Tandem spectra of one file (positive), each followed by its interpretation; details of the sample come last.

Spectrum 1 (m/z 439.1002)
439.101 47 C21H20NaO9+ (precursor)
312.112 7
277.047 100 C15H10NaO4+
272.165 8
211.967 8
Identity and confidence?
[M+Na]+ of C21H20O9; a weak lead is Daidzin, O=c1c(-c2ccc(O)cc2)coc2cc(OC3OC(CO)C(O)C(O)C3O)ccc12 or something close to it. RT = 4.2 min.
Chance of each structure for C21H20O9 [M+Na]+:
- Daidzin, O=c1c(-c2ccc(O)cc2)coc2cc(OC3OC(CO)C(O)C(O)C3O)ccc12 (0.36)
- other (0.64)

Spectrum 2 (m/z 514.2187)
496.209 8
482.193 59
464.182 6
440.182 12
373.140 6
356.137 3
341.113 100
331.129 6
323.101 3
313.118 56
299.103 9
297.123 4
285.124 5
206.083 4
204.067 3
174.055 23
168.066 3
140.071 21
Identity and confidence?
Formula candidates: C26H32N3O8+, score 0.57. The first would be C26H31N3O8 as [M+H]+. If C26H32N3O8+: fragment formulas: 496.209 C26H30N3O7+, 482.193 C25H28N3O7+, 464.182 C25H26N3O6+, 440.182 C23H26N3O6+, 373.140 C19H21N2O6+, 341.113 C18H17N2O5+, 331.129 C17H19N2O5+, 313.118 C17H17N2O4+, 299.103 C16H15N2O4+, 285.124 C16H17N2O3+, 206.083 C11H12NO3+, 174.055 C10H8NO2+, 140.071 C7H10NO2+. Precursor loses CH4O to 482.193. RT = 4.3 min

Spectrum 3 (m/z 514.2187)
496.210 5 C26H30N3O7+ loss of H2O
482.192 56 C25H28N3O7+ loss of CH4O
464.182 6 C25H26N3O6+ loss of CH6O2
440.182 12 C23H26N3O6+ loss of C3H6O2
373.139 6 C19H21N2O6+
356.139 4
341.113 100 C18H17N2O5+
331.130 6 C17H19N2O5+
323.104 5 C18H15N2O4+
313.118 59 C17H17N2O4+
299.103 10 C16H15N2O4+
297.124 3
285.123 6 C16H17N2O3+
206.082 4 C11H12NO3+
204.066 3
174.055 17 C10H8NO2+
168.066 3
140.071 21 C7H10NO2+
What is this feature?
Best ion formula, uncertain: C26H32N3O8+. Another ion of the same compound would help confirm this. RT = 4.3 min

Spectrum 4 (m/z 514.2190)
496.208 6 C26H30N3O7+ loss of H2O
482.193 63 C25H28N3O7+ loss of CH4O
464.181 7 C25H26N3O6+ loss of CH6O2
440.182 13 C23H26N3O6+ loss of C3H6O2
373.140 6 C19H21N2O6+
356.137 4
341.113 100 C18H17N2O5+
331.129 8 C17H19N2O5+
324.111 2
323.103 3
313.118 59 C17H17N2O4+
299.103 10 C16H15N2O4+
285.124 5 C16H17N2O3+
206.081 4
204.065 2
174.055 17 C10H8NO2+
168.066 3
140.071 19 C7H10NO2+
Best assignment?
Best ion formula, uncertain: C26H32N3O8+. Another ion of the same compound would help confirm this. RT = 4.3 min

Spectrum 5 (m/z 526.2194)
494.193 41 C26H28N3O7+ loss of CH4O
476.185 3
466.200 5
385.137 15
355.131 4
353.114 100 C19H17N2O5+
345.146 6 C18H21N2O5+
335.884 3
335.828 5
335.104 10 C19H15N2O4+
325.119 23 C18H17N2O4+
313.119 20 C17H17N2O4+
309.125 3
295.109 4
265.904 3
218.064 2
204.067 4
140.071 4 C7H10NO2+
Best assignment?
Best ion formula, uncertain: C27H32N3O8+. RT = 4.3 min

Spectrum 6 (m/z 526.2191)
494.193 41 C26H28N3O7+ loss of CH4O
482.118 5
452.181 4
385.137 13
355.129 5 C19H19N2O5+
354.121 4
353.113 100 C19H17N2O5+
345.145 3
335.850 4
335.814 4
335.779 4
335.103 9 C19H15N2O4+
325.119 15 C18H17N2O4+
313.119 12 C17H17N2O4+
309.124 3
307.109 3
204.065 3
140.071 5 C7H10NO2+
Best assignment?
Best ion formula, uncertain: C27H32N3O8+. RT = 4.4 min

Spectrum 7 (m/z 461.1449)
407.116 4
365.103 4 C21H17O6+ loss of C2H8O4
347.091 5
341.102 14 C19H17O6+
323.092 9 C19H15O5+
305.083 10
205.165 3
154.028 4
107.050 100 C7H7O+
103.039 4 C4H7O3+
89.061 6 C4H9O2+
58.082 3
Best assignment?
C23H25O10+; most likely C23H24O10 as [M+H]+. No structure assigned. RT = 4.4 min

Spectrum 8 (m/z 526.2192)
494.193 36 C26H28N3O7+ loss of CH4O
482.118 5
385.139 14 C20H21N2O6+
354.119 4
353.153 7 C25H21O2+
353.113 100 C19H17N2O5+
335.869 3
335.832 9
335.796 4
335.102 10
325.119 19 C18H17N2O4+
313.118 10 C17H17N2O4+
204.817 4
190.822 3
140.071 4
140.001 4
100.906 3
55.949 3
Annotation?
Best ion formula, uncertain: C27H32N3O8+. RT = 4.4 min

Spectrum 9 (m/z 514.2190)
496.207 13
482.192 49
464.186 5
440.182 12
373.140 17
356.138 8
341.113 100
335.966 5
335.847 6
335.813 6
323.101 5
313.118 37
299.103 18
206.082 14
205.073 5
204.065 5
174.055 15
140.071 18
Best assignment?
Formula candidates: C26H32N3O8+, score 0.54. The first would be C26H31N3O8 as [M+H]+. If C26H32N3O8+: assigned ions: 496.207 C26H30N3O7+, 482.192 C25H28N3O7+, 440.182 C23H26N3O6+, 373.140 C19H21N2O6+, 341.113 C18H17N2O5+, 313.118 C17H17N2O4+, 299.103 C16H15N2O4+, 206.082 C11H12NO3+, 174.055 C10H8NO2+, 140.071 C7H10NO2+. RT = 4.4 min

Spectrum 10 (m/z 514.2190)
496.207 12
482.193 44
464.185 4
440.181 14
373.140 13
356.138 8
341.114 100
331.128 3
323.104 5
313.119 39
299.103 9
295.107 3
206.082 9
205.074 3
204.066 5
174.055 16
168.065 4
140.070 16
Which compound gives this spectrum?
Formula candidates: C26H32N3O8+, score 0.60. The first would be C26H31N3O8 as [M+H]+. If C26H32N3O8+: peaks explained: 482.193 C25H28N3O7+, 440.181 C23H26N3O6+, 373.140 C19H21N2O6+, 341.114 C18H17N2O5+, 323.104 C18H15N2O4+, 313.119 C17H17N2O4+, 299.103 C16H15N2O4+, 206.082 C11H12NO3+, 204.066 C11H10NO3+, 174.055 C10H8NO2+, 140.070 C7H10NO2+. Precursor loses CH4O to 482.193. RT = 4.4 min

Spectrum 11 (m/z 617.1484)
617.148 78 C27H30NaO15+ (precursor)
600.213 3
471.087 4
331.100 100 C12H20NaO9+
309.037 10 C15H10NaO6+
185.042 17 C6H10NaO5+
163.062 2
80.010 2
79.878 2
What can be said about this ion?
[M+Na]+ of C27H30O15; probably kaempferol-3-O-rutinoside, CC1OC(OCC2OC(Oc3c(-c4ccc(O)cc4)oc4cc(O)cc(O)c4c3=O)C(O)C(O)C2O)C(O)C(O)C1O or a near isomer. Class: Flavonoids. RT = 4.4 min.
Chance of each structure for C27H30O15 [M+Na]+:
- kaempferol-3-O-rutinoside, CC1OC(OCC2OC(Oc3c(-c4ccc(O)cc4)oc4cc(O)cc(O)c4c3=O)C(O)C(O)C2O)C(O)C(O)C1O (0.81)
- other (0.19)

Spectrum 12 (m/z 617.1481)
617.148 83 C27H30NaO15+ (precursor)
471.092 3
331.100 100 C12H20NaO9+
309.037 12 C15H10NaO6+
308.030 5
185.042 18 C6H10NaO5+
Identity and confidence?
[M+Na]+ of C27H30O15; probably kaempferol-3-O-rutinoside, CC1OC(OCC2OC(Oc3c(-c4ccc(O)cc4)oc4cc(O)cc(O)c4c3=O)C(O)C(O)C2O)C(O)C(O)C1O or a near isomer. RT = 4.4 min.
Chance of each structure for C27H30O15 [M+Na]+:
- kaempferol-3-O-rutinoside, CC1OC(OCC2OC(Oc3c(-c4ccc(O)cc4)oc4cc(O)cc(O)c4c3=O)C(O)C(O)C2O)C(O)C(O)C1O (0.82)
- other (0.18)

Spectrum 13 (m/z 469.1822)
451.172 19 C21H27N2O9+ loss of H2O
433.161 27 C21H25N2O8+ loss of 2 H2O
415.150 23 C21H23N2O7+ loss of 3 H2O
397.140 13 C21H21N2O6+ loss of H8O4
389.169 8
349.139 13 C17H21N2O6+
331.129 21 C17H19N2O5+
325.140 92 C15H21N2O6+
307.129 100 C15H19N2O5+
289.118 22 C15H17N2O4+
271.109 5 C15H15N2O3+
191.082 60 C10H11N2O2+
175.087 4
127.039 4 C6H7O3+
109.029 10 C6H5O2+
99.045 5 C5H7O2+
83.050 7 C5H7O+
81.034 15 C5H5O+
Best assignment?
Best ion formula, uncertain: C21H29N2O10+. RT = 4.4 min

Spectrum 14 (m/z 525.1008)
481.111 44 C23H22NaO10+ loss of CO2
431.082 7
426.246 9
335.865 16
335.831 12
277.048 100 C15H10NaO4+
277.020 10 C9H9O10+
240.196 8
194.828 6
89.967 7
82.932 6
82.894 7
Which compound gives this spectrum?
Best ion formula, uncertain: C24H22NaO12+. RT = 4.6 min.
Chance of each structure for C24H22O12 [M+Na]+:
- Malonyldaidzin, O=C(O)CC(=O)OCC1OC(Oc2ccc3c(=O)c(-c4ccc(O)cc4)coc3c2)C(O)C(O)C1O (0.30)
- O=C(O)CC(=O)OCC1OC(Oc2cc(O)c3c(=O)c(-c4ccccc4)coc3c2)C(O)C(O)C1O (0.24)
- O=C(O)CC(=O)OCC1OC(Oc2cc(O)c3c(=O)cc(-c4ccccc4)oc3c2)C(O)C(O)C1O (0.04)
- Cc1cc(O)c2c(c1)C(=O)c1cccc(OC3OC(COC(=O)CC(=O)O)C(O)C(O)C3O)c1C2=O (0.04)
- other (0.38)

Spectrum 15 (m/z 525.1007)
525.108 100
481.111 73 C23H22NaO10+ loss of CO2
466.303 3
439.100 11 C21H20NaO9+ loss of C3H2O3
399.923 3
376.347 2
344.763 3
335.094 3
277.047 79 C15H10NaO4+
220.999 2
105.047 3
Annotation?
[M+Na]+ of C24H22O12; probably Malonyldaidzin, O=C(O)CC(=O)OCC1OC(Oc2ccc3c(=O)c(-c4ccc(O)cc4)coc3c2)C(O)C(O)C1O or a near isomer. RT = 4.6 min.
Chance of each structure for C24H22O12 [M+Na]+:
- Malonyldaidzin, O=C(O)CC(=O)OCC1OC(Oc2ccc3c(=O)c(-c4ccc(O)cc4)coc3c2)C(O)C(O)C1O (0.27)
- O=C(O)CC(=O)OCC1OC(Oc2cc(O)c3c(=O)cc(-c4ccccc4)oc3c2)C(O)C(O)C1O (0.14)
- O=C(O)CC(=O)OCC1OC(Oc2cc(O)c3c(=O)c(-c4ccccc4)coc3c2)C(O)C(O)C1O (0.05)
- O=C(O)CC(=O)OCC1OC(Oc2cccc3c(=O)c(-c4ccc(O)cc4)coc23)C(O)C(O)C1O (0.04)
- other (0.50)

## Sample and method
Species named by the depositors: Viridiplantae
Acquired on: Orbitrap Fusion
Setting: botanical garden, adult live plants
Project: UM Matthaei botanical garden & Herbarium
